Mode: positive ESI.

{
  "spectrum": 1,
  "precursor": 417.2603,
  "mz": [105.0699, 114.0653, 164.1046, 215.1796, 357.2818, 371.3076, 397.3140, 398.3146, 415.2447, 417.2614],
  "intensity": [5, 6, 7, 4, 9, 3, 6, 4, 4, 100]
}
Fragments with one fitting formula: 114.0653 C4H8N3O+, 105.0699 C8H9+. Retention 454 s.

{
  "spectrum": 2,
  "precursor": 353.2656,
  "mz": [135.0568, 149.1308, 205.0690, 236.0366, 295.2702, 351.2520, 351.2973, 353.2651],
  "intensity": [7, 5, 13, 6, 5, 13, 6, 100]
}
Tentative composition C19H38NaO4+. A better scan would help confirm this. Retention 471 s.

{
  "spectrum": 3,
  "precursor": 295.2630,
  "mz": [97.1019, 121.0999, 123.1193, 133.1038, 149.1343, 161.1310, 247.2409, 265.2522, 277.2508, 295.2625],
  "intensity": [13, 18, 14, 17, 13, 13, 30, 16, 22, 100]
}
The ion is C19H35O2+. Retention 448 s.

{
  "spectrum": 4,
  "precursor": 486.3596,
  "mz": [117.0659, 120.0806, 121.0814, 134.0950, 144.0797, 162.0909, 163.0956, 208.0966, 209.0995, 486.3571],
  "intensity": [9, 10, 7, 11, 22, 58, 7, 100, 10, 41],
  "annotation": ["", "C8H10N+", "", "", "C10H10N+", "C10H12NO+", "", "C11H14NO3+", "", "C30H48NO4+ precursor"]
}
Tentative composition C30H48NO4+. Retention 483 s.

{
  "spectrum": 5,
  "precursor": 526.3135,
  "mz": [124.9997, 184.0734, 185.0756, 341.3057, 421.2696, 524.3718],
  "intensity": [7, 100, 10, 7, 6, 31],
  "annotation": ["C2H6O4P+", "C5H15NO4P+", "", "C21H41O3+", "C21H42O6P+", ""]
}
Likely the lipid LPS 18:0 (C24H48NO9P, [M+H]+). Retention 466 s.

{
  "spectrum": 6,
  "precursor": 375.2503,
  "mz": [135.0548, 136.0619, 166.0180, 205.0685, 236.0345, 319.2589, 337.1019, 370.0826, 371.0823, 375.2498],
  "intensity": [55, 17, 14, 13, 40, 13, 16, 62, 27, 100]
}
Tentative composition C21H36NaO4+. A better scan would help confirm this. Much of the strong signal is not assigned to this ion. Retention 481 s.

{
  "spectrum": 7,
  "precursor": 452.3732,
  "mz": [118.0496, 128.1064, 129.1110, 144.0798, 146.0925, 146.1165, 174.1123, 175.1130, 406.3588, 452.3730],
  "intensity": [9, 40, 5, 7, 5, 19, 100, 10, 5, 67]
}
Ranked ion formulas (unconfirmed): C27H50NO4+ 0.78. Under C27H50NO4+: fragment formulas: 174.1123 C8H16NO3+, 146.1165 C7H16NO2+, 144.0798 C10H10N+, 128.1064 C7H14NO+, 118.0496 C4H8NO3+. Retention 469 s.

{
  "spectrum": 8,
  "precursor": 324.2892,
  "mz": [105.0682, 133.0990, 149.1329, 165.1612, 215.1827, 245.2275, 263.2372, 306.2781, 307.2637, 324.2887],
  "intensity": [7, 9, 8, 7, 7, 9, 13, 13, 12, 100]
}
The ion is C20H38NO2+. A better scan would help confirm this. Retention 481 s.

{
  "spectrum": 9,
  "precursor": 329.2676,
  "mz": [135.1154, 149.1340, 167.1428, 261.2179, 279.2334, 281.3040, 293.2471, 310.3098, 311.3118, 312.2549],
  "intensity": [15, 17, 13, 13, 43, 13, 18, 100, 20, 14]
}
Tentative composition C19H37O4+. A better scan would help confirm this. Much of the strong signal is not assigned to this ion. Retention 439 s.

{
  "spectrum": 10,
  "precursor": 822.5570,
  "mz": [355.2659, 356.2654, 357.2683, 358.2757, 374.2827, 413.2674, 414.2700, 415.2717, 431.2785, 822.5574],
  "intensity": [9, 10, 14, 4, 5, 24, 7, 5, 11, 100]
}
Tentative composition C48H78NaO9+. What was isolated is the M+1 isotope of that ion. Retention 447 s.

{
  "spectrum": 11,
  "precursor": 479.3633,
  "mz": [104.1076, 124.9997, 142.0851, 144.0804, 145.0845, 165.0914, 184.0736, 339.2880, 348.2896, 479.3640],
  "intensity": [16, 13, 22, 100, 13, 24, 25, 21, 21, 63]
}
Fragments with one fitting formula: 144.0804 C10H10N+, 104.1076 C5H14NO+. Possible markers: 104.1076 (choline). Retention 432 s.

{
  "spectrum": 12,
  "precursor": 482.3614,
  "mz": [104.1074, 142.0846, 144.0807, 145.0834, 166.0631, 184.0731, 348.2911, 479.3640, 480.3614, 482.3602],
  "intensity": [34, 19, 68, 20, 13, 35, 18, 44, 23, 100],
  "annotation": ["C5H14NO+", "", "C10H10N+", "", "C5H13NO3P+", "C5H15NO4P+", "C22H38NO2+", "", "", "C24H53NO6P+ precursor"]
}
C24H53NO6P+; most likely C24H52NO6P as [M+H]+. No structure assigned. Likely class: Glycerophospholipids. A better scan would help confirm this. Retention 432 s.

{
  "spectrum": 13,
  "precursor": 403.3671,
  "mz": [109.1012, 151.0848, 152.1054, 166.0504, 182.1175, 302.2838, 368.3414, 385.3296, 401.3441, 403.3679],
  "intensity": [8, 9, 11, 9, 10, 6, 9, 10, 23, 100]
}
Tentative composition C26H47N2O+. A better scan would help confirm this. Retention 464 s.

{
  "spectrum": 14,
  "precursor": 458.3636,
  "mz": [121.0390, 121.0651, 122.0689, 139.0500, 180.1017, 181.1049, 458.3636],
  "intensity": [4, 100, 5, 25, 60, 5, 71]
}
Fragments with one fitting formula: 139.0500 C6H7N2O2+, 121.0651 C8H9O+. Retention 443 s.

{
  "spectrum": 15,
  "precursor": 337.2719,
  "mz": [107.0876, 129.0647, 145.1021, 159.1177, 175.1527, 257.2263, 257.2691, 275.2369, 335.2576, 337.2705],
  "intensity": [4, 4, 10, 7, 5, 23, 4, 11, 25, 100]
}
The ion is C19H38NaO3+. This ion alone may not settle the call. Retention 487 s.

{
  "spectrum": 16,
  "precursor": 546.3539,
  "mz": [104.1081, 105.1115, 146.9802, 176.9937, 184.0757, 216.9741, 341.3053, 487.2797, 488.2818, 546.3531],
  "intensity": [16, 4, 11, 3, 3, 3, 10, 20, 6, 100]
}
The ion is C26H54NNaO7P+. A better scan would help confirm this. Retention 478 s.

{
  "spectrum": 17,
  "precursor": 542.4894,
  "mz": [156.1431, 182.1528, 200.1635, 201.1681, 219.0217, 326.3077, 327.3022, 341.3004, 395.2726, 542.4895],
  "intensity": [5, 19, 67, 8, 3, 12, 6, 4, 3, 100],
  "annotation": ["", "C11H20NO+", "C11H22NO2+", "", "", "", "C19H39N2O2+", "", "", "C31H64N3O4+ precursor"]
}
Tentative composition C31H64N3O4+. Retention 457 s.

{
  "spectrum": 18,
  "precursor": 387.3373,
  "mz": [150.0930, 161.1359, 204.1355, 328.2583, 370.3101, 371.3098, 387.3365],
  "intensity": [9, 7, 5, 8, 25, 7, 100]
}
The ion is C25H43N2O+. Retention 438 s.

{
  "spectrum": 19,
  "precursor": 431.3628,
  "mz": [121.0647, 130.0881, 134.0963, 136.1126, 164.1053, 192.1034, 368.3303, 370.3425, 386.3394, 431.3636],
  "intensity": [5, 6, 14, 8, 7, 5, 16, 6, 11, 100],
  "annotation": ["C8H9O+", "", "C9H12N+", "C9H14N+", "", "", "C26H42N+", "", "C26H44NO+", "C27H47N2O2+ precursor"]
}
Tentative composition C27H47N2O2+. Retention 490 s.
Possible structures for C27H46N2O2 [M+H]+ (probability): Solanocapsine, CC1CNC2C(C)C3C(CC4C5CCC6CC(N)CCC6(C)C5CCC43C)OC2(O)C1: 22%; none of these: 78%

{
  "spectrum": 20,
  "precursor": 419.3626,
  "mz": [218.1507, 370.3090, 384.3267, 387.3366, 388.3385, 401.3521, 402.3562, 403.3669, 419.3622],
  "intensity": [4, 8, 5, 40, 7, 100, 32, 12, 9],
  "annotation": ["", "C25H40NO+", "C26H42NO+", "C25H43N2O+", "", "C26H45N2O+", "", "", "C26H47N2O2+ precursor"]
}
Tentative composition C26H47N2O2+. Retention 404 s.

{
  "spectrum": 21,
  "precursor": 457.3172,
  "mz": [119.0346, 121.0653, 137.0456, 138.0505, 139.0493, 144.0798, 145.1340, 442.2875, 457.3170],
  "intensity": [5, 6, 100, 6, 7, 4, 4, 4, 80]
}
Fragments with one fitting formula: 139.0493 C6H7N2O2+, 121.0653 C8H9O+. Retention 466 s.

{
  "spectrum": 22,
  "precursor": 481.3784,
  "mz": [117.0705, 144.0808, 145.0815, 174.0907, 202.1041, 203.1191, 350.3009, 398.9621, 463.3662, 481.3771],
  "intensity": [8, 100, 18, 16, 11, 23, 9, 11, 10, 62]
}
Fragments with one fitting formula: 144.0808 C10H10N+, 117.0705 C9H9+. Retention 489 s.

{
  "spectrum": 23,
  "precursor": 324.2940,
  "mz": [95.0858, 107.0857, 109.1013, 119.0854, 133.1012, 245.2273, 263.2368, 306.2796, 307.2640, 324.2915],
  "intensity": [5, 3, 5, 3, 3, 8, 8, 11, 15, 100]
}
Fragments with one fitting formula: 119.0854 C9H11+, 109.1013 C8H13+, 107.0857 C8H11+, 95.0858 C7H11+. Retention 484 s.

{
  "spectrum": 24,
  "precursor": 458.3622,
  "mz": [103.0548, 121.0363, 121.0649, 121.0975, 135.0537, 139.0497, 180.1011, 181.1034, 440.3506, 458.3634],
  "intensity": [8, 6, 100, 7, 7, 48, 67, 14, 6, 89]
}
Fragments with one fitting formula: 139.0497 C6H7N2O2+, 121.0649 C8H9O+, 103.0548 C8H7+. Retention 442 s.

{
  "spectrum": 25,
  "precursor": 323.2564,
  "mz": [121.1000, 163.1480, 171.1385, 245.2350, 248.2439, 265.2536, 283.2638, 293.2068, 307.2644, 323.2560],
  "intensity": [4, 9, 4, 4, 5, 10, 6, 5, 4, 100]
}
Tentative composition C20H35O3+. A better scan would help confirm this. Retention 488 s.

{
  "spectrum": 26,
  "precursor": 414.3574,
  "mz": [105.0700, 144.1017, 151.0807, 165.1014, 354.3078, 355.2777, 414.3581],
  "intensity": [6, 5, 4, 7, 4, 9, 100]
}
Tentative composition C24H48NO4+. Retention 474 s.

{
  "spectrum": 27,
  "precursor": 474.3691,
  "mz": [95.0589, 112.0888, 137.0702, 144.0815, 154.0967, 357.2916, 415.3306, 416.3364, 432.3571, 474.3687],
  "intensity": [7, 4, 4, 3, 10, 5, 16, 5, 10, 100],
  "annotation": ["", "", "C7H9N2O+", "C10H10N+", "C7H12N3O+", "C23H37N2O+", "C26H43N2O2+", "", "C26H46N3O2+", "C28H48N3O3+ precursor"]
}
Tentative composition C28H48N3O3+. Retention 401 s.

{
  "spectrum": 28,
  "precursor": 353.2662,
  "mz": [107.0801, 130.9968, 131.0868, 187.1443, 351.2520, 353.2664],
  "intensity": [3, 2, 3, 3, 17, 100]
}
Tentative composition C19H38NaO4+. A better scan would help confirm this. Retention 476 s.

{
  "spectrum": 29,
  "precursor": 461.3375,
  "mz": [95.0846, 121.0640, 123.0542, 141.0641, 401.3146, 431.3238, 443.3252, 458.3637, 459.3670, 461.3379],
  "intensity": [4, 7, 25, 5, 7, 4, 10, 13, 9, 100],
  "annotation": ["C7H11+", "C8H9O+", "C6H7N2O+", "", "C25H41N2O2+", "C26H43N2O3+", "C27H43N2O3+", "", "", "C27H45N2O4+ precursor"]
}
The ion is C27H45N2O4+. A better scan would help confirm this. Retention 416 s.

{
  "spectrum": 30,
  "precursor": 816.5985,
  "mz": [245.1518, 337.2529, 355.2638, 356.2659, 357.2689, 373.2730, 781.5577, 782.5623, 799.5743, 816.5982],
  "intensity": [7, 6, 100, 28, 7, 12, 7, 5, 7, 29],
  "annotation": ["C16H21O2+", "C24H33O+", "C24H35O2+", "", "", "C24H37O3+", "C48H77O8+", "", "C48H79O9+", "C48H82NO9+ precursor"]
}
C48H82NO9+; most likely C48H78O9 as [M+NH4]+. No structure assigned. Retention 447 s.
Possible structures for C48H78O9 [M+NH4]+ (probability): CC(CCC(=O)OC1CCC2(C)C(C1)CC(O)C1C2CC(O)C2(C)C(C(C)CCC(=O)O)CCC12)C1CCC2C3C(O)CC4CC(O)CCC4(C)C3CC(O)C12C: 27%; CC(CCC(=O)OC(=O)CCC(C)C1CCC2C3C(O)CC4CC(O)CCC4(C)C3CC(O)C12C)C1CCC2C3C(O)CC4CC(O)CCC4(C)C3CC(O)C12C: 9%; CC(CCC(=O)O)C1CCC2C3C(O)CC4CCCC(C5CC(O)CC6CC(O)C7C8CCC(C(C)CCC(=O)O)C8(C)C(O)CC7C65C)C4(C)C3CC(O)C12C: 6%; none of these: 58%

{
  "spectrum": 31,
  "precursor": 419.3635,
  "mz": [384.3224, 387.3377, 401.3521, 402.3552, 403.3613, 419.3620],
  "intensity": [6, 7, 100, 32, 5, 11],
  "annotation": ["", "C25H43N2O+", "C26H45N2O+", "", "", "C26H47N2O2+ precursor"]
}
Tentative composition C26H47N2O2+. Retention 405 s.

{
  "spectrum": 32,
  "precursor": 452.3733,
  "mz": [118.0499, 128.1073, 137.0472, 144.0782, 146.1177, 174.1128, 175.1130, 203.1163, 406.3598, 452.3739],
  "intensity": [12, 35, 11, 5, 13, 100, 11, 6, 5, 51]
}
Ranked ion formulas (unconfirmed): C27H50NO4+ 0.72. Under C27H50NO4+: fragments: 174.1128 C8H16NO3+, 146.1177 C7H16NO2+, 128.1073 C7H14NO+, 118.0499 C4H8NO3+. Retention 470 s.

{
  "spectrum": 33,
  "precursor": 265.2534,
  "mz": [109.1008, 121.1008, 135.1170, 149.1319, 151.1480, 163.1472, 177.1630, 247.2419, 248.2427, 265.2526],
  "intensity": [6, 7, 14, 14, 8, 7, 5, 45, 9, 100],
  "annotation": ["C8H13+", "C9H13+", "C10H15+", "C11H17+", "C11H19+", "C12H19+", "C13H21+", "C18H31+", "", "C18H33O+ precursor"]
}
The ion is C18H33O+. Likely class: Fatty Acyls. Retention 487 s.

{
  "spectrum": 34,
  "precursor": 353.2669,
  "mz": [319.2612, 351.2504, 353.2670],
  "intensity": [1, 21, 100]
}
Tentative composition C19H38NaO4+. Retention 477 s.

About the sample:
Species: Homo sapiens
Acquired on: maXis
Study design: Fecal samples from people with cystic fibrosis were profiled by LC-MS for GNPS analysis.
Run details: clinical group: cystic fibrosis; material: feces
Project: CF Fecal study
Accession: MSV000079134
